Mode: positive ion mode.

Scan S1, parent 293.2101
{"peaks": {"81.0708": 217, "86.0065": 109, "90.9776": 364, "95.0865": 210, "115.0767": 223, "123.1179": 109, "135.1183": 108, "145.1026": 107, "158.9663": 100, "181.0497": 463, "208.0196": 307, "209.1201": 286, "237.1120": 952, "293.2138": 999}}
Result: Unassigned. It comes off at 4.6 min.

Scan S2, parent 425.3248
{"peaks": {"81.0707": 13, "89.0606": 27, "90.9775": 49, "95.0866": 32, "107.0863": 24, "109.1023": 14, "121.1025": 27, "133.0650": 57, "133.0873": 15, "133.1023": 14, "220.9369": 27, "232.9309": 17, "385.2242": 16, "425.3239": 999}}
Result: Ion C23H46NaO5+, likely [M+Na]+ of C23H46O5; structure open. It comes off at 4.7 min.

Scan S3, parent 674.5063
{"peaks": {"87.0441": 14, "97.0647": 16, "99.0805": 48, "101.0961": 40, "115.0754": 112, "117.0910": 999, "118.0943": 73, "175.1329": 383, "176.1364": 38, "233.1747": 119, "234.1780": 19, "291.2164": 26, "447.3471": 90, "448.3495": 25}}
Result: [M+NH4]+ of C33H68O12, probably PPG (11), CC(O)COC(C)COC(C)COC(C)COC(C)COC(C)COC(C)COC(C)COC(C)COC(C)COC(C)CO. Confidence 0.71. It comes off at 4.7 min.
Ranked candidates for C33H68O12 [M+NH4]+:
PPG (11), CC(O)COC(C)COC(C)COC(C)COC(C)COC(C)COC(C)COC(C)COC(C)COC(C)COC(C)CO: 71%
not listed: 29%
Peak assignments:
99.0805 C6H11O+
101.0961 C6H13O+
115.0754 C6H11O2+
117.0910 C6H13O2+
175.1329 C9H19O3+
233.1747 C12H25O4+

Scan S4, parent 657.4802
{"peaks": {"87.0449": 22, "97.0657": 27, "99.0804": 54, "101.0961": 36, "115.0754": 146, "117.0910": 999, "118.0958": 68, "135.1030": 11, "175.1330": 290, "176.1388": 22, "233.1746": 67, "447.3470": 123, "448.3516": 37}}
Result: [M+H]+ of C33H68O12, probably PPG (11), CC(O)COC(C)COC(C)COC(C)COC(C)COC(C)COC(C)COC(C)COC(C)COC(C)COC(C)CO. Confidence 0.89. It comes off at 4.7 min.
Ranked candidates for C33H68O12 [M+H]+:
PPG (11), CC(O)COC(C)COC(C)COC(C)COC(C)COC(C)COC(C)COC(C)COC(C)COC(C)COC(C)CO: 89%
not listed: 11%
Peak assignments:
99.0804 C6H11O+
115.0754 C6H11O2+
117.0910 C6H13O2+
175.1330 C9H19O3+
233.1746 C12H25O4+

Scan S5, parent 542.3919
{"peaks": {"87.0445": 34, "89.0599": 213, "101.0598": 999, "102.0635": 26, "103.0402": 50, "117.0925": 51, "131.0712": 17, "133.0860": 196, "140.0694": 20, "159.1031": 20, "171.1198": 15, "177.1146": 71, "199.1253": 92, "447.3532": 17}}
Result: Ion formula probably C26H56NO10+. Confidence 0.64. It comes off at 4.7 min.
Peak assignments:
89.0599 C4H9O2+
101.0598 C5H9O2+
133.0860 C6H13O3+

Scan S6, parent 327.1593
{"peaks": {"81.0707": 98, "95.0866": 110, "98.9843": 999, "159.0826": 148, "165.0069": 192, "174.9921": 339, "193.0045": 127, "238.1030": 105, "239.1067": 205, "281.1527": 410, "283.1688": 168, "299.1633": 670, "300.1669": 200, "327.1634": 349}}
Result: Ion formula probably C20H23O4+. Much of the strong signal is not assigned to this ion. It comes off at 4.7 min.

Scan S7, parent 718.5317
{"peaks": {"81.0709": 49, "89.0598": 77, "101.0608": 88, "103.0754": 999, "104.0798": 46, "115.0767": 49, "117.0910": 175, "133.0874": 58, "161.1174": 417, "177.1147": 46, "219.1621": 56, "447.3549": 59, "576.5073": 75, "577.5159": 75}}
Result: Ion C35H76NO13+, likely [M+NH4]+ of C35H72O13; structure open. Confidence 0.86. It comes off at 4.7 min.
Ranked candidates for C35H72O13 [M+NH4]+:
CC(O)COC(C)COC(C)COC(C)COC(C)COC(C)COC(C)COC(C)COC(C)COC(C)COC(C)COCCO (in silico): 13%
CC(CO)OCC(C)OCC(C)OCC(C)OCC(C)OCC(C)OCC(C)OCC(C)OCC(C)OCC(C)OCC(C)OCCO (in silico): 5%
not listed: 82%
Peak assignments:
89.0598 C4H9O2+
103.0754 C5H11O2+
117.0910 C6H13O2+
161.1174 C8H17O3+

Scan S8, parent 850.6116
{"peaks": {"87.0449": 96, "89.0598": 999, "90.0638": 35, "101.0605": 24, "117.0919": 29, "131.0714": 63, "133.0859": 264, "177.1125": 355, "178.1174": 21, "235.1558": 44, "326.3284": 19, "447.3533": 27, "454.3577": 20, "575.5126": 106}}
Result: Ion formula probably C41H88NO16+. Confidence 0.66. It comes off at 4.7 min.
Ranked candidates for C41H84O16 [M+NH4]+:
CCCCCCCCCCCOCCOCCOCCOCCOCCOCCOCCOCCOCCOCCOCCOCCOCCOCCOCCO: 48%
not listed: 52%
Peak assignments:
87.0449 C4H7O2+
89.0598 C4H9O2+
133.0859 C6H13O3+
177.1125 C8H17O4+

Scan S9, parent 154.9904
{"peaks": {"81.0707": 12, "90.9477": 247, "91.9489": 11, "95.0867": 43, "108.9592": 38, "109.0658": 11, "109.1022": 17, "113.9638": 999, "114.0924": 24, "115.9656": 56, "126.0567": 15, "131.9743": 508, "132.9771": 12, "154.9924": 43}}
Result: Likely inorganic or metal-containing ion. Confidence 0.80. It comes off at 4.7 min.

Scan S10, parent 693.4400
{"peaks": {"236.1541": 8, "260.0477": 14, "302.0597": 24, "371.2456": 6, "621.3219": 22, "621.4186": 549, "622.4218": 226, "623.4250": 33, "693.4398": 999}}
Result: Ion formula probably C33H66NaO13+. Confidence 0.62. It comes off at 4.7 min.
Ranked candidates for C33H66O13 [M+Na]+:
CC(O)COC(C)COC(C)COC(C)COC(C)COC(C)COC(C)COC(C)COC(C)COC(C)COCCC(=O)O: 49%
not listed: 51%

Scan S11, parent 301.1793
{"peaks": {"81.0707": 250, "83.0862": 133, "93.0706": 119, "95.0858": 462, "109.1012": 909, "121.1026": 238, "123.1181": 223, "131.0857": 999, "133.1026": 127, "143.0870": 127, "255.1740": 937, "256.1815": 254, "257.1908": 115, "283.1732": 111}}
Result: Mass differences fit CH2O2 to 255.1740. Formula candidates: C19H25O3+, score 0.74. Assuming C19H25O3+: assigned ions: 257.1908 C18H25O+, 255.1740 C18H23O+, 131.0857 C10H11+, 109.1012 C8H13+, 95.0858 C7H11+, 93.0706 C7H9+, 83.0862 C6H11+, 81.0707 C6H9+. It comes off at 4.8 min.

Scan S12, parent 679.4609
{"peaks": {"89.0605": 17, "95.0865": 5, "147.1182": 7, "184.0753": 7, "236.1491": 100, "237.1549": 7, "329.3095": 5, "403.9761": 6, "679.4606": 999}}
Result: Composition C33H68NaO12+; not identified further. Another ion of the same compound would help confirm this. It comes off at 4.8 min.

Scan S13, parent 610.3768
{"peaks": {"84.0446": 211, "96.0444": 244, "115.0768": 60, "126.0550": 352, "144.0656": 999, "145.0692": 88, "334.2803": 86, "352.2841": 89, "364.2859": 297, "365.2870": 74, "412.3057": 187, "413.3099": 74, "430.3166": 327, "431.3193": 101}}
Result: Low-mass fragments fit 144.0656 C6H10NO3+, 126.0550 C6H8NO2+, 96.0444 C5H6NO+, 84.0446 C4H6NO+. Often a marker: 84.0446 (glutamate or glutamine fragment); isomers are possible. It comes off at 4.8 min.

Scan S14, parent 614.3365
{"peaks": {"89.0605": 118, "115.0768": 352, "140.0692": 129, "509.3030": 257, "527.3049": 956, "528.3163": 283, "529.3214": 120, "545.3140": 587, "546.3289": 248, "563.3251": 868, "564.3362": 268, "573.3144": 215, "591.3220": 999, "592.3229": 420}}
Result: Low-mass fragments fit 89.0605 C4H9O2+. It comes off at 4.8 min.

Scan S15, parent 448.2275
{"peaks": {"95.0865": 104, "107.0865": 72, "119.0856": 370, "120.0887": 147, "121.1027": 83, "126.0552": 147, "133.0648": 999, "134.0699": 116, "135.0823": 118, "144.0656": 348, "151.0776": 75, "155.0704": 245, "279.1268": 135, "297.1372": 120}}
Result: Low-mass fragments fit 155.0704 C8H11O3+, 144.0656 C6H10NO3+, 126.0552 C6H8NO2+, 119.0856 C9H11+. It comes off at 4.8 min.

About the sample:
Source: Zea mays with Bacillus subtilis
MS platform: Q-Exactive
Study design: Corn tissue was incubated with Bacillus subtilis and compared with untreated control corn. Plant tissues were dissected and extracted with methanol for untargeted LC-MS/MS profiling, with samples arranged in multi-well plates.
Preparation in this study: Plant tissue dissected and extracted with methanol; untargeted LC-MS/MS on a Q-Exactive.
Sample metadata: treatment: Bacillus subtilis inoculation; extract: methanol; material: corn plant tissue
Dataset: Corn-Bacillus Interaction V
Tags: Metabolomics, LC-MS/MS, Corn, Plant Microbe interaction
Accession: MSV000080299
